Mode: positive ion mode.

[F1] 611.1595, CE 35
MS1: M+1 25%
303.102:100[C20H15O3+] 464.993:22
Call: Tentative composition C27H31O16+. This scan alone may not settle the call. Confidence 0.77. tR 42.2 min.

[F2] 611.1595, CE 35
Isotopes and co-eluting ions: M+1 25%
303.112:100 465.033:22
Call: Tentative composition C27H31O16+. This scan alone may not settle the call. Much of the strong signal is not assigned to this ion. tR 42.2 min.

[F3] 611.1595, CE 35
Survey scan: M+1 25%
303.107:87[C13H19O8+] 304.132:100 305.112:9 465.271:15 466.145:30[C22H26O11+•] 467.045:5[C19H15O14+] 594.379:4 595.273:6
Call: Tentative composition C27H31O16+. This scan alone may not settle the call. Confidence 0.77. tR 42.2 min.

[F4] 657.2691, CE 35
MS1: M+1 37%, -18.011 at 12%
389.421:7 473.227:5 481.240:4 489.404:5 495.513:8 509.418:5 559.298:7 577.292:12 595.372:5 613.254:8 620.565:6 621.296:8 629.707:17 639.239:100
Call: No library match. Formula candidates: C37H39F2N4O3S+ (48% of fragment height). tR 42.3 min.

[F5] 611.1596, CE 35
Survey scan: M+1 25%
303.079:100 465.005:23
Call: Tentative composition C27H31O16+. This scan alone may not settle the call. tR 42.3 min.

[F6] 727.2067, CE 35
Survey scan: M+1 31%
271.075:100[C19H11O2+] 317.190:5[C23H25O+] 403.154:7[C25H23O5+] 433.145:93 565.137:88[C29H25O12+] 709.345:5
Call: Tentative composition C32H39O19+. Confidence 0.54. tR 42.3 min.

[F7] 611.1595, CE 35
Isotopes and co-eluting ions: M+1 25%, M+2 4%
303.122:100[C17H19O5+] 465.089:23[C17H21O15+]
Call: Tentative composition C27H31O16+. Confidence 0.81. tR 42.3 min.

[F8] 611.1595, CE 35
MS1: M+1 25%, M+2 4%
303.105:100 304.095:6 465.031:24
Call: Tentative composition C27H31O16+. This scan alone may not settle the call. tR 42.3 min.

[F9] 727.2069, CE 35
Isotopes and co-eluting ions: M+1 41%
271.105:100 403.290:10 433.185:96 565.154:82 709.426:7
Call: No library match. Formula candidates: C24H43N2O21S+ (74% of fragment height). Precursor loses C6H10O5 to 565.154. tR 42.3 min.

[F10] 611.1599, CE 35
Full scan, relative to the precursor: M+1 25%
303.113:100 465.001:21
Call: Tentative composition C27H31O16+. This scan alone may not settle the call. Much of the strong signal is not assigned to this ion. tR 42.3 min.

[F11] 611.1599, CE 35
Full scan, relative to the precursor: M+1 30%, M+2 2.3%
303.093:100[C9H19O11+] 448.920:4 465.000:23
Call: Tentative composition C27H31O16+. Confidence 0.83. tR 42.4 min.

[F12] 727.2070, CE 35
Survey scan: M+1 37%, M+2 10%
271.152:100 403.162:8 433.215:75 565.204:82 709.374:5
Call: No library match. Formula candidates: C24H43N2O21S+ (78% of fragment height). Assuming C24H43N2O21S+: fragments: 403.162 C15H31O10S+, 271.152 C18H23S+. tR 42.4 min.

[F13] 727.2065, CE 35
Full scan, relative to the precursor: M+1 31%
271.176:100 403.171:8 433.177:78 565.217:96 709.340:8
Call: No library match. Formula candidates: C26H40N4O18P+ (78% of fragment height). tR 42.4 min.

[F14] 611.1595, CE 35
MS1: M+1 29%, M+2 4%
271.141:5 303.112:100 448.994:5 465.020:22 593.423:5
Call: Tentative composition C27H31O16+. This scan alone may not settle the call. Much of the strong signal is not assigned to this ion. tR 42.4 min.

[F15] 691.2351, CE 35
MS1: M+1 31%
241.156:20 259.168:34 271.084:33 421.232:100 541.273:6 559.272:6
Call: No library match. Formula candidates: C24H45N4O15P2+ (95% of fragment height). tR 42.5 min.

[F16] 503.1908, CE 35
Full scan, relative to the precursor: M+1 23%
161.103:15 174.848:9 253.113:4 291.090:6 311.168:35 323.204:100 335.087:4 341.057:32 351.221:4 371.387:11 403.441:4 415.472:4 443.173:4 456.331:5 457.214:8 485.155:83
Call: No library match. No formula scored well. tR 42.7 min.

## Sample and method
Listed for the study as a whole: Petroselinum crispum, blank sample
Acquired on: LTQ-FT (Thermo Fisher Scientific)
Sample metadata: organism: Petroselinum crispum; treatment: cultivation shelf grown, 15N labeled; tissue: shoot; cultivar: Paramount
Data set: LC-MS analysis of parsley
Repository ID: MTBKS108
